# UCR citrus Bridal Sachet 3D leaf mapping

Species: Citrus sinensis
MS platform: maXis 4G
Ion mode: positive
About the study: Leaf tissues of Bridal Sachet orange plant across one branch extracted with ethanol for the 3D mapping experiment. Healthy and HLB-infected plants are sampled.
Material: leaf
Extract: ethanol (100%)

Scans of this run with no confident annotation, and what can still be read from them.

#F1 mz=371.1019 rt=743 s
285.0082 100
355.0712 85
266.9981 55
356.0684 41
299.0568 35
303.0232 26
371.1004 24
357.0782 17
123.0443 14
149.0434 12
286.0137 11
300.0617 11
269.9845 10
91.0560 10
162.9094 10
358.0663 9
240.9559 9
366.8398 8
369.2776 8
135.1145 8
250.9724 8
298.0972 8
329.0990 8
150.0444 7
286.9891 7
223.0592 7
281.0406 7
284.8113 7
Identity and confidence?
Likely siloxane background ion.

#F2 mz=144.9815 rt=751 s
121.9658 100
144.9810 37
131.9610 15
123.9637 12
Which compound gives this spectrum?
Likely inorganic or metal-containing ion.

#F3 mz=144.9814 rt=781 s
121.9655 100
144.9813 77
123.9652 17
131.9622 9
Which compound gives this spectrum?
Likely inorganic or metal-containing ion.

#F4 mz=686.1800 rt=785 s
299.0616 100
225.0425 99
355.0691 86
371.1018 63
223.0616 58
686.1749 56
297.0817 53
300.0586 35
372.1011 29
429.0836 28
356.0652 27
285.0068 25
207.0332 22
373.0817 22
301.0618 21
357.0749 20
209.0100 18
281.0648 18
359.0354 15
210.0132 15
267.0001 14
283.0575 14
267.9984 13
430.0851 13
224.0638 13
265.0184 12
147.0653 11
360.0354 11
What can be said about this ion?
Likely siloxane background ion.

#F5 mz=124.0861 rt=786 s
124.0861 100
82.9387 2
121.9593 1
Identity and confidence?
Composition C6H10N3+; not identified further. A better scan would help confirm this.

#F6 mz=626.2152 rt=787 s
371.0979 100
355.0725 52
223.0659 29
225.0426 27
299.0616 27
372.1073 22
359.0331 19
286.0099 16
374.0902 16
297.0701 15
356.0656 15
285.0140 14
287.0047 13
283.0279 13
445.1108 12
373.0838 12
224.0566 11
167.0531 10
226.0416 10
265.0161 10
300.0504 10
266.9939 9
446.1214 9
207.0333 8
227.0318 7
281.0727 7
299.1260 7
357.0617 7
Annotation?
Likely siloxane background ion. A better scan would help confirm this.

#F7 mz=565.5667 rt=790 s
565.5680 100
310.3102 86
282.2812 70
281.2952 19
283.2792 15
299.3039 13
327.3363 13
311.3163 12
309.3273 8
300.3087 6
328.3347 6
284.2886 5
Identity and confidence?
Likely N-[2-(hexadecanoylamino)ethyl]octadecanamide, CCCCCCCCCCCCCCCCCC(=O)NCCNC(=O)CCCCCCCCCCCCCCC or a close isomer (C36H72N2O2, [M+H]+).
Ranked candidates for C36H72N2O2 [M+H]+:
- N-[2-(hexadecanoylamino)ethyl]octadecanamide, CCCCCCCCCCCCCCCCCC(=O)NCCNC(=O)CCCCCCCCCCCCCCC (72%)
- other (28%)
Peak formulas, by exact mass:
- m/z 565.5680 C36H73N2O2+ (precursor)
- m/z 327.3363 C20H43N2O+
- m/z 310.3102 C20H40NO+
- m/z 309.3273 C20H41N2+
- m/z 299.3039 C18H39N2O+
- m/z 281.2952 C18H37N2+

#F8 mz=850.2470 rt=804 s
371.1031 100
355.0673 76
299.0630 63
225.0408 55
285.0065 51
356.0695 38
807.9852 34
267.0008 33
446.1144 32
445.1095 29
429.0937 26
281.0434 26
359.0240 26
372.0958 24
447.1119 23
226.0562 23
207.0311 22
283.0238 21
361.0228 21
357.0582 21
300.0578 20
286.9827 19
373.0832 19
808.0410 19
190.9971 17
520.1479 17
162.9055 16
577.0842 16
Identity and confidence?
Likely siloxane background ion. A better scan would help confirm this.
